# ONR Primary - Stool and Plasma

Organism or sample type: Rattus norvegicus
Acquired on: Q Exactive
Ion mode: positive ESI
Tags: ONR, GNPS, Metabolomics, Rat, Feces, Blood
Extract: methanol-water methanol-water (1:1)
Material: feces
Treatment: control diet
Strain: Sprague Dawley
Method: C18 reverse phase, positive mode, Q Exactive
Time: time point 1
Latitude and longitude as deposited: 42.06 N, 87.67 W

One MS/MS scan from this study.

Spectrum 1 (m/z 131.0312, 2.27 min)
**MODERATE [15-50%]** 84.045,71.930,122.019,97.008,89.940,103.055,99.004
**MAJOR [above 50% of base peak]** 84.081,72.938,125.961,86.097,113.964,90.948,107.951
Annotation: No confident match or formula.
